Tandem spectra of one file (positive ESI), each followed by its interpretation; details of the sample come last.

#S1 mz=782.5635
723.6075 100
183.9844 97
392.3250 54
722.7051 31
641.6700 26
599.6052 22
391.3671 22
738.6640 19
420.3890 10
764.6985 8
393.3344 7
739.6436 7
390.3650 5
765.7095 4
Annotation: Best ion formula, uncertain: C44H81NO8P+. This scan alone may not settle the call. RT 3811 s.

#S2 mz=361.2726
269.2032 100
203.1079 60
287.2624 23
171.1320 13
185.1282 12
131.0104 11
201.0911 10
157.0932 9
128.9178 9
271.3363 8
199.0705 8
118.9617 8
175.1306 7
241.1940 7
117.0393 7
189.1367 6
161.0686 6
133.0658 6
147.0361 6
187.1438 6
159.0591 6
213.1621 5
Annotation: Best ion formula, uncertain: C23H37O3+. Some main peaks are unassigned, so the spectrum may be mixed. RT 3814 s.

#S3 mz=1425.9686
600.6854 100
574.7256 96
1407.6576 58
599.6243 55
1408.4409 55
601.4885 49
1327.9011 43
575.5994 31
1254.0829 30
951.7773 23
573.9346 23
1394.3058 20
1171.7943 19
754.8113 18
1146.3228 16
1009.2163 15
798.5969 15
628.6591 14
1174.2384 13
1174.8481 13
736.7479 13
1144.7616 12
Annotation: Best ion formula, uncertain: C79H143O17P2+. This ion alone may not settle the call. Some main peaks are unassigned, so the spectrum may be mixed. RT 3824 s.

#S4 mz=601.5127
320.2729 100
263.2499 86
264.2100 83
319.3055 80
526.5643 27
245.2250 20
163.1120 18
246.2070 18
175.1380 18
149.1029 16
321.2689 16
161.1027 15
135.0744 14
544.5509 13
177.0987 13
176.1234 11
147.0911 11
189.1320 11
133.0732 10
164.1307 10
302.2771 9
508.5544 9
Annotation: Low-mass fragments fit 163.1120 C11H15O+, 147.0911 C9H11N2+. RT 3829 s.

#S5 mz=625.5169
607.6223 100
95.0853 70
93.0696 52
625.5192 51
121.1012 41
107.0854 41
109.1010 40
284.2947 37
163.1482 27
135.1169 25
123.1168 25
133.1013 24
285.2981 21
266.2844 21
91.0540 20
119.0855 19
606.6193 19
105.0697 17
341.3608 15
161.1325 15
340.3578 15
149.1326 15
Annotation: The ion is C41H69O4+. Likely class: Glycerolipids. This scan alone may not settle the call. Estimated probability 0.92. RT 3862 s.
Peak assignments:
  m/z 91.0540 C7H7+
  m/z 93.0696 C7H9+
  m/z 95.0853 C7H11+
  m/z 105.0697 C8H9+
  m/z 107.0854 C8H11+
  m/z 109.1010 C8H13+
  m/z 119.0855 C9H11+
  m/z 121.1012 C9H13+
  m/z 123.1168 C9H15+
  m/z 133.1013 C10H13+
  m/z 135.1169 C10H15+
  m/z 149.1326 C11H17+
  m/z 161.1325 C12H17+
  m/z 163.1482 C12H19+
  m/z 625.5192 precursor

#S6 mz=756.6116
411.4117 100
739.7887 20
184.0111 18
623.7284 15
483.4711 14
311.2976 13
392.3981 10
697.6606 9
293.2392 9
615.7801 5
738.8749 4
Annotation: Best ion formula, uncertain: C47H82NO6+. This scan alone may not settle the call. Some main peaks are unassigned, so the spectrum may be mixed. RT 3872 s.

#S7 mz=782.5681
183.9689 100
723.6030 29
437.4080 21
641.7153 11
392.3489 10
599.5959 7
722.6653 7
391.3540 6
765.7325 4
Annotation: Best ion formula, uncertain: C44H81NO8P+. Some main peaks are unassigned, so the spectrum may be mixed. RT 3876 s.

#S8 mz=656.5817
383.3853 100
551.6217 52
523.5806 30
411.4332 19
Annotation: Best ion formula, uncertain: C39H78NO6+. RT 3881 s.

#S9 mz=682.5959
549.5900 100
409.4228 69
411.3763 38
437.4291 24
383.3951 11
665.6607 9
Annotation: The ion is C41H80NO6+. This scan alone may not settle the call. Some main peaks are unassigned, so the spectrum may be mixed. RT 3884 s.

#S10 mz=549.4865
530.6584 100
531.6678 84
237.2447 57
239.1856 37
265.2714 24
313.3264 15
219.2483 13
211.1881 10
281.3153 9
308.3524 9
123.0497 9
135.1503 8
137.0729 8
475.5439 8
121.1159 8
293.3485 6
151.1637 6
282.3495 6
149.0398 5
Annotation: The ion is C35H65O4+. This scan alone may not settle the call. Some main peaks are unassigned, so the spectrum may be mixed. RT 3889 s.

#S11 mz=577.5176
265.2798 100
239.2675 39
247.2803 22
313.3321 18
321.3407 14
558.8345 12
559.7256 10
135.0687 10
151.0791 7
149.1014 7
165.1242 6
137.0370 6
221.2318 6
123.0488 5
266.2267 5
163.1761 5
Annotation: The ion is C37H69O4+. This scan alone may not settle the call. Some main peaks are unassigned, so the spectrum may be mixed. RT 3896 s.

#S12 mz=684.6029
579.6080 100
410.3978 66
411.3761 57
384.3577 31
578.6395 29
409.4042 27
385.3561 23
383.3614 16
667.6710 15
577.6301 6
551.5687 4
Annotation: Best ion formula, uncertain: C41H80NO6+. The selected precursor is its M+2 isotope peak. Estimated probability 0.77. RT 3897 s.

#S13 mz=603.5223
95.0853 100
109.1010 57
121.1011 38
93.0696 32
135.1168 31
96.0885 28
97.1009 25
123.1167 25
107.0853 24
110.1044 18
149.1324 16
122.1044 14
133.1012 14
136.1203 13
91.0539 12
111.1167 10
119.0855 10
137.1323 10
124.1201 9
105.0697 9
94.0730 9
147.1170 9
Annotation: Low-mass fragments fit 149.1324 C11H17+, 147.1170 C11H15+, 137.1323 C10H17+, 135.1168 C10H15+, 133.1012 C10H13+, 123.1167 C9H15+, 121.1011 C9H13+, 119.0855 C9H11+, 111.1167 C8H15+, 109.1010 C8H13+, 107.0853 C8H11+, 105.0697 C8H9+, 97.1009 C7H13+, 95.0853 C7H11+, 93.0696 C7H9+, 91.0539 C7H7+. Tentative formulas, best first: C41H67N2O+ 0.36. RT 3897 s.

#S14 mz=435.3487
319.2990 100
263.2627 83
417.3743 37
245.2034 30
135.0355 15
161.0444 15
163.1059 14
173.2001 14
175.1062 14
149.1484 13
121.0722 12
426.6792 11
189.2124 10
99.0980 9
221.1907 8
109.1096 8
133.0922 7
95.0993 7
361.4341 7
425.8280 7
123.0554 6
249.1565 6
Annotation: The ion is C27H47O4+. This scan alone may not settle the call. Some main peaks are unassigned, so the spectrum may be mixed. RT 3914 s.

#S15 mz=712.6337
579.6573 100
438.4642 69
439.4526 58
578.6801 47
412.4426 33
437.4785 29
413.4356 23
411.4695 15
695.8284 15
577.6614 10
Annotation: Best ion formula, uncertain: C43H84NO6+. The selected precursor is its M+2 isotope peak. RT 3978 s.

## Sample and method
Organism or sample type: Papio anubis
MS platform: LTQ Orbitrap Velos (Thermo Scientific)
Material: fetal cardiac tissue
Study: MetaboLights MTBLS426 - GNPS Sexual dimorphism in the fetal cardiac response to maternal nutrient restriction.
